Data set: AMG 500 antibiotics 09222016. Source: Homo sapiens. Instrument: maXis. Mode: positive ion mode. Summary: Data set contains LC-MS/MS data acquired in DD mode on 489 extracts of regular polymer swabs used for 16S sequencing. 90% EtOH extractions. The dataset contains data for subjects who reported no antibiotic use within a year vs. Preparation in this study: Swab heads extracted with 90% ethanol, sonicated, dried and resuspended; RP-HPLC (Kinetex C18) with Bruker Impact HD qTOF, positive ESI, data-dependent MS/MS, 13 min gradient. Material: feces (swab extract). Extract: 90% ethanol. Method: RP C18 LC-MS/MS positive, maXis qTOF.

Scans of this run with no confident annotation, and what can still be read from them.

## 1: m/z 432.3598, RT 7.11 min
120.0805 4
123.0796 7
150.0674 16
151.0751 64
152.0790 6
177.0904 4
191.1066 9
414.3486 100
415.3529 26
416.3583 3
Precursor loses H2O to 414.3486. By mass alone: 151.0751 C9H11O2+, 123.0796 C8H11O+. Ranked ion formulas (unconfirmed): C24H51NO3P+, score 0.17.

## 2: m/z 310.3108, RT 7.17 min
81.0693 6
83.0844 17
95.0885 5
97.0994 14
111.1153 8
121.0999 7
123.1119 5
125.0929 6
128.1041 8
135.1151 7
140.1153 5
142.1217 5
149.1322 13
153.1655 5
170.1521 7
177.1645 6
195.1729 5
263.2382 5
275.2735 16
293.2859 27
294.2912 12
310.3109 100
The ion is C20H40NO+.

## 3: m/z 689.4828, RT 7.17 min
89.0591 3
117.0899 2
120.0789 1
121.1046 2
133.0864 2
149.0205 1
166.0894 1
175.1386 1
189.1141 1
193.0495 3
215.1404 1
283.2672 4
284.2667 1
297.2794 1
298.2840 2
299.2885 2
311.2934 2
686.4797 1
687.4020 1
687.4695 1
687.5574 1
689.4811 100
By mass alone: 89.0591 C4H9O2+. Often a marker: 89.0591 (polyethylene glycol unit); isomers are possible.

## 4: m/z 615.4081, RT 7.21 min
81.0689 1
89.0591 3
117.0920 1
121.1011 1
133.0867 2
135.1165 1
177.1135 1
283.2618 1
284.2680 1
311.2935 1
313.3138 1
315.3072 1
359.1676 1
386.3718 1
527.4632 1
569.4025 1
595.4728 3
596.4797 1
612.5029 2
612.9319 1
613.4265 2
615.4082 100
By mass alone: 135.1165 C10H15+, 121.1011 C9H13+, 89.0591 C4H9O2+. Often a marker: 89.0591 (polyethylene glycol unit); isomers are possible.

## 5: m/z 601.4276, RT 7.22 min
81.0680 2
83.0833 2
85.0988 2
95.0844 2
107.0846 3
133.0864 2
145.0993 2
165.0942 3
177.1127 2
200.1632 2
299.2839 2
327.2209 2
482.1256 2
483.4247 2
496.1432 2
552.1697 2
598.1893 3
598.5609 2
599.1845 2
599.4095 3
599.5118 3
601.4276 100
Best ion formula, uncertain: C31H62NaO9+. This ion alone may not settle the call.

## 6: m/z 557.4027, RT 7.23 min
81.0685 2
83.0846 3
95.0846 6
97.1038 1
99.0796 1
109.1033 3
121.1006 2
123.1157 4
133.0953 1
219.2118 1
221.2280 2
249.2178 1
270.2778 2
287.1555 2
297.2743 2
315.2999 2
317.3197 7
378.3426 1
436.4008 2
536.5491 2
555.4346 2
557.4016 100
By mass alone: 121.1006 C9H13+.

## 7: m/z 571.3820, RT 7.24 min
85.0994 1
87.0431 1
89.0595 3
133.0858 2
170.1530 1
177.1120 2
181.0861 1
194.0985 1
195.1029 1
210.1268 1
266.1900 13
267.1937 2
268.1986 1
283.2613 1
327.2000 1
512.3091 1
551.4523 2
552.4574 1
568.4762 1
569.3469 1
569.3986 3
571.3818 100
By mass alone: 170.1530 C10H20NO+, 133.0858 C6H13O3+, 89.0595 C4H9O2+. Often a marker: 133.0858 (polyethylene glycol unit), 89.0595 (polyethylene glycol unit); isomers are possible.

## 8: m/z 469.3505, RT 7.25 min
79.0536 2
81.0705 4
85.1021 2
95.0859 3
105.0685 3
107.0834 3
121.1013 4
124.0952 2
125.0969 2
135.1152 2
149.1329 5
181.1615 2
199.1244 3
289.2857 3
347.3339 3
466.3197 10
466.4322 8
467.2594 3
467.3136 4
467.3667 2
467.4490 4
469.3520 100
Precursor loses C6H12O6 to 289.2857. By mass alone: 121.1013 C9H13+, 79.0536 C6H7+.

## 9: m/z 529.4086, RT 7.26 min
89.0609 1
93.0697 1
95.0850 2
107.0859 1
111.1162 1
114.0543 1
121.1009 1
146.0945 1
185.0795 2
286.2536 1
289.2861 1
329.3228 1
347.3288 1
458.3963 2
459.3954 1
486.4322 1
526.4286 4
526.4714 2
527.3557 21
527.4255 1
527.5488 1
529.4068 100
Best ion formula, uncertain: C28H58NaO7+. This ion alone may not settle the call.

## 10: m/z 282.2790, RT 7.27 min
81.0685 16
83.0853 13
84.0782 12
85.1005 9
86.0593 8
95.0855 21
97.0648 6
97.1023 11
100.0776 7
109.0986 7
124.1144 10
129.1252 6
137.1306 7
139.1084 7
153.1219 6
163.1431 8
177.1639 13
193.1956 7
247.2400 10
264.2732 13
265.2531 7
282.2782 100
The ion is C18H36NO+.

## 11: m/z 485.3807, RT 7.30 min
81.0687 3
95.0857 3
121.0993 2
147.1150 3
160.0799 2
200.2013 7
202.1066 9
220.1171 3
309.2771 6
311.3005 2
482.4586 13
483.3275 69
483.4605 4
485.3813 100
The ion is C26H54NaO6+. This ion alone may not settle the call.

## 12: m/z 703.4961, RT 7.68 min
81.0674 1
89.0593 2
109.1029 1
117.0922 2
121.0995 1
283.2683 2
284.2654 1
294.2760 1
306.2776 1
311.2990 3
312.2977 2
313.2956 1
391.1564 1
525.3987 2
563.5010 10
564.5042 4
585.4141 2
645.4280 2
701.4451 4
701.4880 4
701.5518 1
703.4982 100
By mass alone: 89.0593 C4H9O2+. Often a marker: 89.0593 (polyethylene glycol unit); isomers are possible.

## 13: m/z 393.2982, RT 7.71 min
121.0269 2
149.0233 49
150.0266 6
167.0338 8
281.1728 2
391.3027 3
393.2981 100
The ion is C22H42NaO4+. This ion alone may not settle the call.

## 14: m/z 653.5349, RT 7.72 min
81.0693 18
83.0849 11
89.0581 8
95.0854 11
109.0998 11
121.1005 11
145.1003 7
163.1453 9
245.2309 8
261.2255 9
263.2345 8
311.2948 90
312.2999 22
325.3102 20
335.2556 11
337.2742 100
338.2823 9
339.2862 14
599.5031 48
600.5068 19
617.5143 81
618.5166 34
By mass alone: 145.1003 C11H13+, 121.1005 C9H13+, 95.0854 C7H11+, 83.0849 C6H11+, 81.0693 C6H9+.

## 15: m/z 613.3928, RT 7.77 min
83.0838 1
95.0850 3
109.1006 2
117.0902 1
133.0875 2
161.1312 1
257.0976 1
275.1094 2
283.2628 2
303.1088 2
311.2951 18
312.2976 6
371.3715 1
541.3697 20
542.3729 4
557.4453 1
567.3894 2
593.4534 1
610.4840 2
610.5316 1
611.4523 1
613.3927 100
By mass alone: 117.0902 C6H13O2+, 109.1006 C8H13+, 95.0850 C7H11+.

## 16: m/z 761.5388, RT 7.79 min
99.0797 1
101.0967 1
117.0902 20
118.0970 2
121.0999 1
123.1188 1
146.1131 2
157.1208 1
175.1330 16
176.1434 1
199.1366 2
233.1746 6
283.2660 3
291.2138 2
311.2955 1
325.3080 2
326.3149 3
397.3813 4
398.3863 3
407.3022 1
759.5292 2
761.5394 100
By mass alone: 118.0970 C4H12N3O+, 117.0902 C6H13O2+, 99.0797 C6H11O+.

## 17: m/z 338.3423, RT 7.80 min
81.0696 5 C6H9+
83.0847 11 C6H11+
86.0596 4 C4H8NO+
95.0844 7 C7H11+
97.1004 12 C7H13+
100.0749 5 C5H10NO+
109.1002 5 C8H13+
111.0800 4 C7H11O+
111.1161 8 C8H15+
114.0907 6 C6H12NO+
123.1165 4 C9H15+
125.1315 4 C9H17+
128.1068 5 C7H14NO+
135.1155 5 C10H15+
142.1215 4 C8H16NO+
149.1317 4 C11H17+
163.1482 4 C12H19+
184.1691 5 C11H22NO+
303.3037 13 C22H39+ (H2O + NH3 lost)
321.3156 24
322.3188 8
338.3418 100 precursor
Tentatively the lipid FA 22:1 amide (C22H43NO, [M+H]+).

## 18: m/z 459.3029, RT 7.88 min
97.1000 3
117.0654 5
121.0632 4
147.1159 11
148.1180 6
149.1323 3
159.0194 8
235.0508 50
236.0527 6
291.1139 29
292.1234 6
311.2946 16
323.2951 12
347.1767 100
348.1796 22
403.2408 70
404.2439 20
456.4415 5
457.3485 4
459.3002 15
By mass alone: 147.1159 C11H15+, 117.0654 C4H9N2O2+.

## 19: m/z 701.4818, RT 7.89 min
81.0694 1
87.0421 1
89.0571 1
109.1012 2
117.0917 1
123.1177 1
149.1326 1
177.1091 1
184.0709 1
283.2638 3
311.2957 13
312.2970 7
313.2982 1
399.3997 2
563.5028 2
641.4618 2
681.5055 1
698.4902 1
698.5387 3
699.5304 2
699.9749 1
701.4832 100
By mass alone: 109.1012 C8H13+, 81.0694 C6H9+.

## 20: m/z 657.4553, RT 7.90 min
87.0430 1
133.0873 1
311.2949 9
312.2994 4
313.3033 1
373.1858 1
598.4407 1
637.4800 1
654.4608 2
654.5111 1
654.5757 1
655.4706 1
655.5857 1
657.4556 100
The ion is C34H66NaO10+.

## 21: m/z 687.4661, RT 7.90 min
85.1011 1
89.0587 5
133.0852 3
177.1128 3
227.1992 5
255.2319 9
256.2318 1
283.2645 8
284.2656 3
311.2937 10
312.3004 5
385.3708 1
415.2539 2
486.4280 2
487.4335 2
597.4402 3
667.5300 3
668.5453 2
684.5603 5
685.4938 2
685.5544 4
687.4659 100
By mass alone: 133.0852 C6H13O3+, 85.1011 C6H13+. Often a marker: 133.0852 (polyethylene glycol unit); isomers are possible.

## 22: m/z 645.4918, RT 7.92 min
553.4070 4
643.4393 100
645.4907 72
The ion is C34H70NaO9+. This ion alone may not settle the call.
